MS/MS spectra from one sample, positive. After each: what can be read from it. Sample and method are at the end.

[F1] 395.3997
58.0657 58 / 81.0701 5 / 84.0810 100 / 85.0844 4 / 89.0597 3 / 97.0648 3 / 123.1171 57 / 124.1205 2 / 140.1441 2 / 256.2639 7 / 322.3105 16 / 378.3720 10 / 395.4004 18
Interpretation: Likely N-(2,2,6,6-tetramethylpiperidin-4-yl)hexadecanamide, CCCCCCCCCCCCCCCC(=O)NC1CC(C)(C)NC(C)(C)C1 or a close isomer (C25H50N2O, [M+H]+). Class: Fatty Acyls. Estimated probability 0.71. It comes off at 5.8 min.
Assigned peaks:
- m/z 58.0657 C3H8N+
- m/z 81.0701 C6H9+
- m/z 84.0810 C5H10N+
- m/z 123.1171 C9H15+
- m/z 256.2639 C16H34NO+
- m/z 322.3105 C21H40NO+ loss of C4H11N
- m/z 395.4004 C25H51N2O+ (precursor)
Chance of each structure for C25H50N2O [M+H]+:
- N-(2,2,6,6-tetramethylpiperidin-4-yl)hexadecanamide, CCCCCCCCCCCCCCCC(=O)NC1CC(C)(C)NC(C)(C)C1 0.71
- none of these 0.29

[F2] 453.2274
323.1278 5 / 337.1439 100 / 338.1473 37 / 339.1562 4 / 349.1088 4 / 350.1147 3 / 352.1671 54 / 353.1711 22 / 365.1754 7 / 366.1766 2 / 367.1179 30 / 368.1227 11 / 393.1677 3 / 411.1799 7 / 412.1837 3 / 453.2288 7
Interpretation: Likely formula C27H32O6 ([M+H]+, ion C27H33O6+). Estimated probability 0.89. It comes off at 5.8 min.
Assigned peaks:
- m/z 323.1278 C20H19O4+
- m/z 337.1439 C21H21O4+
- m/z 352.1671 C22H24O4+•
- m/z 365.1754 C23H25O4+ loss of C4H8O2
- m/z 367.1179 C21H19O6+ loss of C6H14
- m/z 411.1799 C24H27O6+ loss of C3H6
- m/z 453.2288 C27H33O6+ (precursor)

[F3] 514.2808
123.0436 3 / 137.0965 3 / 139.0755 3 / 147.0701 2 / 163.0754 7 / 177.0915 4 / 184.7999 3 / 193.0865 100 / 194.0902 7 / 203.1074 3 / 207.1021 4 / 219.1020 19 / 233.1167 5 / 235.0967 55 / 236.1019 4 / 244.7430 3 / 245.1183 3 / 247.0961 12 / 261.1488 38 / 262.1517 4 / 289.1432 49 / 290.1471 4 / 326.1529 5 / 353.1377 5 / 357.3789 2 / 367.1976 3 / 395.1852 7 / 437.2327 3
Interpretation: Best ion formula, uncertain: C29H40NO7+. Estimated probability 0.58. It comes off at 5.7 min.
Assigned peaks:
- m/z 163.0754 C10H11O2+
- m/z 177.0915 C11H13O2+
- m/z 193.0865 C11H13O3+
- m/z 219.1020 C13H15O3+
- m/z 235.0967 C13H15O4+
- m/z 247.0961 C14H15O4+
- m/z 261.1488 C16H21O3+
- m/z 289.1432 C17H21O4+
- m/z 395.1852 C24H27O5+

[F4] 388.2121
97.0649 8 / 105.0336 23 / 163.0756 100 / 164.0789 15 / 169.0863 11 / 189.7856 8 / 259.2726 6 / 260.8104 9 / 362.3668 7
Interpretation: Best ion formula, uncertain: C22H30NO5+. Estimated probability 0.90. It comes off at 6.0 min.
Assigned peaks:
- m/z 97.0649 C6H9O+
- m/z 105.0336 C7H5O+
- m/z 163.0756 C10H11O2+
- m/z 169.0863 C9H13O3+

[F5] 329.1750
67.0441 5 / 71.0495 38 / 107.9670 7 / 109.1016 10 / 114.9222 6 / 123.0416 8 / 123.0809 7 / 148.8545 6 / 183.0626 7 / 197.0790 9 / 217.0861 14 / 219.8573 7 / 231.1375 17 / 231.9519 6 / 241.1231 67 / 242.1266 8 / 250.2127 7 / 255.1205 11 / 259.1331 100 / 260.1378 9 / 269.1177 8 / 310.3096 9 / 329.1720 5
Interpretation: Likely formula C20H24O4 ([M+H]+, ion C20H25O4+). Estimated probability 0.84. It comes off at 5.7 min.
Assigned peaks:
- m/z 71.0495 C4H7O+
- m/z 109.1016 C8H13+
- m/z 217.0861 C13H13O3+
- m/z 241.1231 C16H17O2+ loss of C4H8O2
- m/z 259.1331 C16H19O3+ loss of C4H6O
- m/z 269.1177 C17H17O3+ loss of C3H8O
- m/z 329.1720 C20H25O4+ (precursor)

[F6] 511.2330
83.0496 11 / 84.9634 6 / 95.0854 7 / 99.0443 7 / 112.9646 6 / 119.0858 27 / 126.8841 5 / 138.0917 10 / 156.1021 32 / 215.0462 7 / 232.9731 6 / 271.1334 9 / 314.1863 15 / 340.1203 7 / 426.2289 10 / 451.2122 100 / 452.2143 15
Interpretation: Best ion formula, uncertain: C29H35O8+. This ion alone may not settle the call. Estimated probability 0.67. It comes off at 5.7 min.
Assigned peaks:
- m/z 83.0496 C5H7O+
- m/z 95.0854 C7H11+
- m/z 99.0443 C5H7O2+
- m/z 119.0858 C9H11+
- m/z 271.1334 C17H19O3+
- m/z 451.2122 C27H31O6+ loss of C2H4O2

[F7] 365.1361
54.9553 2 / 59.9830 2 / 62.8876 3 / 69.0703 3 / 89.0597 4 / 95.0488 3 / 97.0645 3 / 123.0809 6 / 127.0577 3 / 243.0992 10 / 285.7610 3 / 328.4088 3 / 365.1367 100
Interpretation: Best ion formula, uncertain: C20H22NaO5+. Estimated probability 0.57. It comes off at 6.0 min.
Assigned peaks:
- m/z 69.0703 C5H9+
- m/z 95.0488 C6H7O+
- m/z 97.0645 C6H9O+
- m/z 243.0992 C13H16NaO3+
- m/z 365.1367 C20H22NaO5+ (precursor)

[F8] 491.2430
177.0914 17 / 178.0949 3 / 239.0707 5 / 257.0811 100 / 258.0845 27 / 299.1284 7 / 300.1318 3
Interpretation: Likely formula C30H34O6 ([M+H]+, ion C30H35O6+). Estimated probability 0.75. It comes off at 5.8 min.
Assigned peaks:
- m/z 177.0914 C11H13O2+
- m/z 239.0707 C15H11O3+
- m/z 257.0811 C15H13O4+
- m/z 299.1284 C18H19O4+

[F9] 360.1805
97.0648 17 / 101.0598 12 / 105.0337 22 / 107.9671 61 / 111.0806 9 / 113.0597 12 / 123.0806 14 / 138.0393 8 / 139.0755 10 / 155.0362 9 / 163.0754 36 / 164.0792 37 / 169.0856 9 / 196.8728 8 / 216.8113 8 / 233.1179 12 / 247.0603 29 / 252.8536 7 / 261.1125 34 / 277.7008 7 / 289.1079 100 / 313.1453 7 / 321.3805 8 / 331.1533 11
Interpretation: Likely Di(propylene glycol) dibenzoate, CC(COCC(C)OC(=O)c1ccccc1)OC(=O)c1ccccc1 or a close isomer (C20H22O5, [M+NH4]+). Class: Benzene and substituted derivatives. A better scan would help confirm this. Estimated probability 0.72. It comes off at 5.8 min.
Assigned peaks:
- m/z 97.0648 C6H9O+
- m/z 101.0598 C5H9O2+
- m/z 105.0337 C7H5O+
- m/z 111.0806 C7H11O+
- m/z 113.0597 C6H9O2+
- m/z 139.0755 C8H11O2+
- m/z 163.0754 C10H11O2+
- m/z 169.0856 C9H13O3+
- m/z 233.1179 C14H17O3+
- m/z 247.0603 C13H11O5+
- m/z 261.1125 C15H17O4+ loss of C5H9NO
- m/z 289.1079 C16H17O5+ loss of C4H9N
- m/z 313.1453 C19H21O4+ loss of CH5NO
Chance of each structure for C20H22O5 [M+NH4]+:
- Di(propylene glycol) dibenzoate, CC(COCC(C)OC(=O)c1ccccc1)OC(=O)c1ccccc1 0.25
- 2-(2-benzoyloxypropoxy)propyl benzoate, CC(COC(=O)c1ccccc1)OCC(C)OC(=O)c1ccccc1 0.11
- 2-(1-benzoyloxypropan-2-yloxy)propyl benzoate, CC(COC(=O)c1ccccc1)OC(C)COC(=O)c1ccccc1 0.04
- 3-(3-benzoyloxypropoxy)propyl benzoate, O=C(OCCCOCCCOC(=O)c1ccccc1)c1ccccc1 0.04
- none of these 0.56

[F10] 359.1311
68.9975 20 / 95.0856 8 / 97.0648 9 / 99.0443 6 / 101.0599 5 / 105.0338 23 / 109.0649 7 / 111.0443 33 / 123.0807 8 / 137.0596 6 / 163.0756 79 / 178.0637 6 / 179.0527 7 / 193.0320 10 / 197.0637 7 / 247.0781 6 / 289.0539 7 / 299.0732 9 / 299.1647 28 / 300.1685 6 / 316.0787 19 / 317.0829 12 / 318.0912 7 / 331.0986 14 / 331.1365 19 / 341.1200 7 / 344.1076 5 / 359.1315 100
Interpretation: Best ion formula, uncertain: C20H23O4S+. Estimated probability 0.64. It comes off at 5.9 min.
Assigned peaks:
- m/z 68.9975 C3HO2+
- m/z 95.0856 C7H11+
- m/z 97.0648 C6H9O+
- m/z 99.0443 C5H7O2+
- m/z 101.0599 C5H9O2+
- m/z 105.0338 C7H5O+
- m/z 109.0649 C7H9O+
- m/z 111.0443 C6H7O2+
- m/z 137.0596 C8H9O2+
- m/z 163.0756 C10H11O2+
- m/z 179.0527 C10H11OS+
- m/z 193.0320 C10H9O2S+
- m/z 197.0637 C10H13O2S+
- m/z 289.0539 C15H13O4S+ loss of C5H10
- m/z 299.0732 C17H15O3S+ loss of C3H8O
- m/z 299.1647 C19H23O3+ loss of COS
- m/z 331.1365 C19H23O3S+ loss of CO
- m/z 359.1315 C20H23O4S+ (precursor)

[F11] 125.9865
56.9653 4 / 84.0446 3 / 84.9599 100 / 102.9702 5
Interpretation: Likely calcium adduct ion: CaC3H4NO2+. Estimated probability 0.65. It comes off at 5.6 min.

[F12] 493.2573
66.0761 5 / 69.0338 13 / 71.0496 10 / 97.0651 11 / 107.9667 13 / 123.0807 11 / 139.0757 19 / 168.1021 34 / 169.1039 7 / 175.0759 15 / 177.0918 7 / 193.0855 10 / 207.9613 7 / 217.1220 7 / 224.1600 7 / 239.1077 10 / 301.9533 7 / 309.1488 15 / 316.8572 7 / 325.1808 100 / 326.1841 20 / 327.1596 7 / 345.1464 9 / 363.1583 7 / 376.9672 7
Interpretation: Fragments with one fitting formula: 97.0651 C6H9O+, 71.0496 C4H7O+, 69.0338 C4H5O+. No formula scored well. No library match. It comes off at 6.0 min.

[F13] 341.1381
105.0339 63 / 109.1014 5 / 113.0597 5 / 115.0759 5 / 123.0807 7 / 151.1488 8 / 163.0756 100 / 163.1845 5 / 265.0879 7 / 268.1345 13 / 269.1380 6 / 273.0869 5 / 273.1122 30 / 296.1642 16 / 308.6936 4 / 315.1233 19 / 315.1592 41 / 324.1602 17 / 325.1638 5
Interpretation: Best ion formula, uncertain: C20H21O5+. A better scan would help confirm this. Estimated probability 0.71. It comes off at 5.7 min.
Assigned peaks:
- m/z 105.0339 C7H5O+
- m/z 109.1014 C8H13+
- m/z 113.0597 C6H9O2+
- m/z 115.0759 C6H11O2+
- m/z 163.0756 C10H11O2+
- m/z 273.1122 C16H17O4+ loss of C4H4O
- m/z 315.1233 C18H19O5+ loss of C2H2

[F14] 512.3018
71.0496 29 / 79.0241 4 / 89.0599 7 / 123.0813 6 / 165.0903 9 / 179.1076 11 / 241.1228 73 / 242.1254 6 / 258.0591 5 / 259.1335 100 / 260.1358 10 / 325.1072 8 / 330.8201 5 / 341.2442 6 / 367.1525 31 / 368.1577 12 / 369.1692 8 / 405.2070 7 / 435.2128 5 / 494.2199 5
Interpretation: Best ion formula, uncertain: C30H42NO6+. Estimated probability 0.78. It comes off at 5.7 min.
Assigned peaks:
- m/z 71.0496 C4H7O+
- m/z 179.1076 C11H15O2+
- m/z 241.1228 C16H17O2+
- m/z 259.1335 C16H19O3+
- m/z 325.1072 C19H17O5+
- m/z 369.1692 C22H25O5+

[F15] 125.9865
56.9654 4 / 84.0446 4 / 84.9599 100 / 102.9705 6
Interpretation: Likely calcium adduct ion: CaC3H4NO2+. Estimated probability 0.65. It comes off at 5.9 min.

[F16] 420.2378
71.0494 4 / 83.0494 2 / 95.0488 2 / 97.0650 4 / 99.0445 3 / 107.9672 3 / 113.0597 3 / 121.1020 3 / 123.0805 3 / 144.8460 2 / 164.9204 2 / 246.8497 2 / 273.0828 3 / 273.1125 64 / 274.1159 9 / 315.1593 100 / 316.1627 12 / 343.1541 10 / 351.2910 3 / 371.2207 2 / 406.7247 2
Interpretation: Ranked ion formulas (unconfirmed): C23H34NO6+ 0.52. Under C23H34NO6+: main product ions: 343.1541 C20H23O5+, 315.1593 C19H23O4+, 273.1125 C16H17O4+. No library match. It comes off at 5.7 min.

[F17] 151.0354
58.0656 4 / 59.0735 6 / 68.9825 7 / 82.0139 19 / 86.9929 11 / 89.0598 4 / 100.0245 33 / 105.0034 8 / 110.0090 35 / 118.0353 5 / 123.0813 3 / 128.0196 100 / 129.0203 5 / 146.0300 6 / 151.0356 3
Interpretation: Likely magnesium adduct ion: MgC5H7N2O2+. Estimated probability 0.79. It comes off at 5.9 min.

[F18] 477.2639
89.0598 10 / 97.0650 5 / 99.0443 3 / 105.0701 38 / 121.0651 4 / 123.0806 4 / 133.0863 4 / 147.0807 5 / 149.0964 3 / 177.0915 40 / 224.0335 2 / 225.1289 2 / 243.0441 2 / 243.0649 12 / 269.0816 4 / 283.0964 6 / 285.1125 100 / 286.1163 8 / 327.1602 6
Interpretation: Best ion formula, uncertain: C30H37O5+. Estimated probability 0.55. It comes off at 5.9 min.
Assigned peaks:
- m/z 97.0650 C6H9O+
- m/z 105.0701 C8H9+
- m/z 121.0651 C8H9O+
- m/z 147.0807 C10H11O+
- m/z 177.0915 C11H13O2+
- m/z 243.0649 C14H11O4+
- m/z 269.0816 C16H13O4+
- m/z 283.0964 C17H15O4+
- m/z 285.1125 C17H17O4+
- m/z 327.1602 C20H23O4+

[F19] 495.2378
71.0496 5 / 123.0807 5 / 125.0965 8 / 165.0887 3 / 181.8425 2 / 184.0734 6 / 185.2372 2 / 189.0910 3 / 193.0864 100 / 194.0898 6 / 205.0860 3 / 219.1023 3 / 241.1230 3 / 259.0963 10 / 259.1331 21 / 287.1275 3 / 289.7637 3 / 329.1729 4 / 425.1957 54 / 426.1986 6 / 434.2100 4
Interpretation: Fragments with one fitting formula: 125.0965 C8H13O+. No formula scored well. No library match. It comes off at 5.8 min.

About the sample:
Organism: Homo sapiens
Mass spectrometer: Q Exactive
Study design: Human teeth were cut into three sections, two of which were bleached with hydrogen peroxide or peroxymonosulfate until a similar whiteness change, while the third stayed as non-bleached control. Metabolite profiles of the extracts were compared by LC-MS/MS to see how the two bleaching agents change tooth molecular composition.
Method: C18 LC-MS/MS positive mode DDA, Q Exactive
Treatment: peroxymonosulfate bleaching
Material: tooth crown (enamel and dentin)
Dataset: phase 3 300 human teeth samples
